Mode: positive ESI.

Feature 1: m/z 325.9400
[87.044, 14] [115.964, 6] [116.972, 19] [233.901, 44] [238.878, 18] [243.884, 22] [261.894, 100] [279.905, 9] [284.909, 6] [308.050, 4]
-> Likely inorganic or metal-containing ion. Retention 6.2 min.

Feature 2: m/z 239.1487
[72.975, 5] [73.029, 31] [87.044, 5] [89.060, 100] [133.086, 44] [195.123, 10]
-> [M+H]+ of C10H22O6, probably pentaethylene glycol, OCCOCCOCCOCCOCCO. Retention 6.5 min.
Assigned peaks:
73.029 C3H5O2+
87.044 C4H7O2+
89.060 C4H9O2+ (*CCOCCO)
133.086 C6H13O3+ (*CCOCCOCCO)
195.123 C8H19O5+
Candidates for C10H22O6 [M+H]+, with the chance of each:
pentaethylene glycol, OCCOCCOCCOCCOCCO 88%
other 12%

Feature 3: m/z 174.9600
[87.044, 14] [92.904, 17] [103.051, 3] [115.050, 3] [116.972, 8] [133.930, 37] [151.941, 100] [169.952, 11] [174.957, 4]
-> Likely inorganic or metal-containing ion. Retention 6.4 min.

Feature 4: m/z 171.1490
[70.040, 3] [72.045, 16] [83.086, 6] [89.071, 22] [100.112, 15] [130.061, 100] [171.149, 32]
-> Ion C9H19N2O+, likely [M+H]+ of C9H18N2O; structure open. Much of the strong signal is not assigned to this ion. Retention 6.4 min.

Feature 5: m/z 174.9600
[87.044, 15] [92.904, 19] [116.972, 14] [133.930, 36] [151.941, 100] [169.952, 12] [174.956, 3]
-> Likely inorganic or metal-containing ion. Retention 6.2 min.

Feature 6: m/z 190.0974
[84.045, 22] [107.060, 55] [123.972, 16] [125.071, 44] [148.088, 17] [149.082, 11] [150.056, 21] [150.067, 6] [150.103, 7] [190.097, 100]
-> Ion C10H12N3O+, likely [M+H]+ of C10H11N3O; structure open. Retention 6.2 min.
Assigned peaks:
84.045 C4H6NO+
107.060 C6H7N2+
125.071 C6H9N2O+
148.088 C8H10N3+
150.067 C7H8N3O+
190.097 C10H12N3O+ precursor
Candidates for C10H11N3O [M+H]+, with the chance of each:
Cc1cc(C)n2c(=O)cc(C)nc2n1 (in silico) 22%
other 78%

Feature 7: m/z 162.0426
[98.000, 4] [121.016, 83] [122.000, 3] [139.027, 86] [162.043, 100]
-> Likely calcium adduct ion: CaC2H10N4O2+. Retention 6.2 min.

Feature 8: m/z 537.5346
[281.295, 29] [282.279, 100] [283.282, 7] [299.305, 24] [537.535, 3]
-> Tentatively N-[2-(hexadecanoylamino)ethyl]hexadecanamide, CCCCCCCCCCCCCCCC(=O)NCCNC(=O)CCCCCCCCCCCCCCC or a related isomer (C34H68N2O2, [M+H]+). Retention 6.4 min.
Assigned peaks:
281.295 C18H37N2+
282.279 C18H36NO+
299.305 C18H39N2O+
537.535 C34H69N2O2+ precursor
Candidates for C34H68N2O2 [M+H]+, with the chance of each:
N-[2-(hexadecanoylamino)ethyl]hexadecanamide, CCCCCCCCCCCCCCCC(=O)NCCNC(=O)CCCCCCCCCCCCCCC 68%
other 32%

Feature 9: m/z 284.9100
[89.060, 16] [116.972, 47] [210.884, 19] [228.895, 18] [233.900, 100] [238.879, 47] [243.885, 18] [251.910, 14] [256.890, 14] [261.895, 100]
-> Likely inorganic or metal-containing ion. Retention 6.4 min.

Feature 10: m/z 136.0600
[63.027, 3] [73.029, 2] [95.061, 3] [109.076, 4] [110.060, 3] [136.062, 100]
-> Best ion formula, uncertain: C4H10NO4+. A better scan would help confirm this. Retention 6.4 min.

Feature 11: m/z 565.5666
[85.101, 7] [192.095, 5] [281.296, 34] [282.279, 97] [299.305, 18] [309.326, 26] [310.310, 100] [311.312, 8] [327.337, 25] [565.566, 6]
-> Likely N-[2-(hexadecanoylamino)ethyl]octadecanamide, CCCCCCCCCCCCCCCCCC(=O)NCCNC(=O)CCCCCCCCCCCCCCC or a close isomer (C36H72N2O2, [M+H]+). Retention 6.2 min.
Assigned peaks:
85.101 C6H13+
281.296 C18H37N2+
282.279 C18H36NO+
299.305 C18H39N2O+
309.326 C20H41N2+
310.310 C20H40NO+
327.337 C20H43N2O+
565.566 C36H73N2O2+ precursor
Candidates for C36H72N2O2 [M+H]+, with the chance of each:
N-[2-(hexadecanoylamino)ethyl]octadecanamide, CCCCCCCCCCCCCCCCCC(=O)NCCNC(=O)CCCCCCCCCCCCCCC 73%
other 27%

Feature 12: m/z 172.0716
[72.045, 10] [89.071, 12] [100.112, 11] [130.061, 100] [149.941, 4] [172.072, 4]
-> Ion C6H10N3O3+, likely [M+H]+ of C6H9N3O3; structure open. A better scan would help confirm this. Retention 6.2 min.
Assigned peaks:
72.045 C3H6NO+
89.071 C3H9N2O+
130.061 C4H8N3O2+
172.072 C6H10N3O3+ precursor
Candidates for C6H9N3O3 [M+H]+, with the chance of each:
1-[2-(nitromethylidene)imidazolidin-1-yl]ethanone, CC(=O)N1CCNC1=C[N+](=O)[O-] 10%
other 90%

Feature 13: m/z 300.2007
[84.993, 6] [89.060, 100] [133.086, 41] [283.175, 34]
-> Likely Hexaethylene glycol, OCCOCCOCCOCCOCCOCCO or a close isomer (C12H26O7, [M+NH4]+). Class: Organooxygen compounds. Retention 6.5 min.
Assigned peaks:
84.993 C3HO3+
89.060 C4H9O2+
133.086 C6H13O3+
283.175 C12H27O7+
Candidates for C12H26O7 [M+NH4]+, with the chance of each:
Hexaethylene glycol, OCCOCCOCCOCCOCCOCCO 47%
other 53%

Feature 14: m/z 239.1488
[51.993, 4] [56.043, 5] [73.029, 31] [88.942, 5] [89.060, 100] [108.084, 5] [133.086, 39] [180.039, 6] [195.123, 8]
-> [M+H]+ of C10H22O6, probably pentaethylene glycol, OCCOCCOCCOCCOCCO. Retention 6.3 min.
Assigned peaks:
73.029 C3H5O2+
89.060 C4H9O2+ (*CCOCCO)
133.086 C6H13O3+ (*CCOCCOCCO)
195.123 C8H19O5+
Candidates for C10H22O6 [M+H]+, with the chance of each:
pentaethylene glycol, OCCOCCOCCOCCOCCO 86%
other 14%

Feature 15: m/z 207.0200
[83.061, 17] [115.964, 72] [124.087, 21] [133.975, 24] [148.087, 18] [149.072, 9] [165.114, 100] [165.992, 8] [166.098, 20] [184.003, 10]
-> Unknown. Retention 6.4 min.

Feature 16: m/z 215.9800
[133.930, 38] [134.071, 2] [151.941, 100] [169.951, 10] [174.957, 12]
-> Likely inorganic or metal-containing ion. Retention 6.5 min.

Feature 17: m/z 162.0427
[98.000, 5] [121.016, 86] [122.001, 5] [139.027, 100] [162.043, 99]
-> Likely calcium adduct ion: CaC2H10N4O2+. Retention 6.4 min.

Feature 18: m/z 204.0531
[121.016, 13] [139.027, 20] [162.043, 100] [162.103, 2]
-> Ion C8H11KN3O+, likely [M+K]+ of C8H11N3O; structure open. This ion alone may not settle the call. Retention 6.2 min.
Assigned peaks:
121.016 C4H6KN2+
139.027 C4H8KN2O+
162.043 C6H9KN3+

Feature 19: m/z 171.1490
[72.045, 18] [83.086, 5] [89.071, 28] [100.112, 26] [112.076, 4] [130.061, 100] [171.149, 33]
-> Ion C9H19N2O+, likely [M+H]+ of C9H18N2O; structure open. Retention 6.2 min.

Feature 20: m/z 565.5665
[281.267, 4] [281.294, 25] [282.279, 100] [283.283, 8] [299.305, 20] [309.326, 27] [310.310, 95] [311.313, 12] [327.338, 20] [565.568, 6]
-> Likely N-[2-(hexadecanoylamino)ethyl]octadecanamide, CCCCCCCCCCCCCCCCCC(=O)NCCNC(=O)CCCCCCCCCCCCCCC or a close isomer (C36H72N2O2, [M+H]+). Retention 6.5 min.
Assigned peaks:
281.294 C18H37N2+
282.279 C18H36NO+
299.305 C18H39N2O+
309.326 C20H41N2+
310.310 C20H40NO+
327.338 C20H43N2O+
565.568 C36H73N2O2+ precursor
Candidates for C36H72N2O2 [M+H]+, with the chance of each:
N-[2-(hexadecanoylamino)ethyl]octadecanamide, CCCCCCCCCCCCCCCCCC(=O)NCCNC(=O)CCCCCCCCCCCCCCC 73%
other 27%

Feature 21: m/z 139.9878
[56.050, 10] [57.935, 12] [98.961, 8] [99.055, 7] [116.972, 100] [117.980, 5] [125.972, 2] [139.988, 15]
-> Unassigned. Retention 6.2 min.

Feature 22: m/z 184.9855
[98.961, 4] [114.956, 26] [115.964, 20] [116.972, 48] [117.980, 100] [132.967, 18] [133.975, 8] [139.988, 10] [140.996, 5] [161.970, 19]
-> Likely inorganic or metal-containing ion. Retention 6.4 min.

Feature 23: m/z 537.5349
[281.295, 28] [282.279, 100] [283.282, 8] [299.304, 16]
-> Tentatively N-[2-(hexadecanoylamino)ethyl]hexadecanamide, CCCCCCCCCCCCCCCC(=O)NCCNC(=O)CCCCCCCCCCCCCCC or a related isomer (C34H68N2O2, [M+H]+). Class: Fatty Acyls. Retention 6.3 min.
Assigned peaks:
281.295 C18H37N2+
282.279 C18H36NO+
Candidates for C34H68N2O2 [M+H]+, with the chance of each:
N-[2-(hexadecanoylamino)ethyl]hexadecanamide, CCCCCCCCCCCCCCCC(=O)NCCNC(=O)CCCCCCCCCCCCCCC 68%
other 32%

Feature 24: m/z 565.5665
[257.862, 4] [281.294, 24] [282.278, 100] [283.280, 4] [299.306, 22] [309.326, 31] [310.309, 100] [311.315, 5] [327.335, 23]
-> Likely N-[2-(hexadecanoylamino)ethyl]octadecanamide, CCCCCCCCCCCCCCCCCC(=O)NCCNC(=O)CCCCCCCCCCCCCCC or a close isomer (C36H72N2O2, [M+H]+). Retention 6.3 min.
Assigned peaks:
281.294 C18H37N2+
282.278 C18H36NO+
299.306 C18H39N2O+
309.326 C20H41N2+
310.309 C20H40NO+
Candidates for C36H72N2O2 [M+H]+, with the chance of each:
N-[2-(hexadecanoylamino)ethyl]octadecanamide, CCCCCCCCCCCCCCCCCC(=O)NCCNC(=O)CCCCCCCCCCCCCCC 73%
other 27%

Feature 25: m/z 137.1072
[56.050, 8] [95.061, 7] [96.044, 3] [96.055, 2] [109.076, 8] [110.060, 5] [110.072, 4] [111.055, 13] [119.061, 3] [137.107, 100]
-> Composition C8H13N2+; not identified further. Retention 6.2 min.

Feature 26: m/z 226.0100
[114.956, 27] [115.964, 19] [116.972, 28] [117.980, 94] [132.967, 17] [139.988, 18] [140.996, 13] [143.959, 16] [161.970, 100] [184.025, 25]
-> Likely inorganic or metal-containing ion. Retention 6.2 min.

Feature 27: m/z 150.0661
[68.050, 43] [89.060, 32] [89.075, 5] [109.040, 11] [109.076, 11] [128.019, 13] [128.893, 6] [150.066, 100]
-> Best ion formula, uncertain: C7H8N3O+. Retention 6.3 min.

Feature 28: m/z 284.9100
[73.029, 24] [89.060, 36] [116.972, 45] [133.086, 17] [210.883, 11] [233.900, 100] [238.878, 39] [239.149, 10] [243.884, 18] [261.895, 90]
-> Likely inorganic or metal-containing ion. Retention 6.2 min.

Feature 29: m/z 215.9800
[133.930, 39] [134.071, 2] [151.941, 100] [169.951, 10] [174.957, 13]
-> Likely inorganic or metal-containing ion. Retention 6.1 min.

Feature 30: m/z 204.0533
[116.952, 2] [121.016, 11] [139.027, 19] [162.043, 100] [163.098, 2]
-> Ion C8H11KN3O+, likely [M+K]+ of C8H11N3O; structure open. This ion alone may not settle the call. Retention 6.5 min.
Assigned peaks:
121.016 C4H6KN2+
139.027 C4H8KN2O+
162.043 C6H9KN3+

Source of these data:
Source given for the study: environmental samples
Acquired on: Q Exactive
Preparation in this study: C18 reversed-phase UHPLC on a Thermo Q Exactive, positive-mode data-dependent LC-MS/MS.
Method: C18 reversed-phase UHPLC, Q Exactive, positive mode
Title: EMP 500 Metabolomics
Accession: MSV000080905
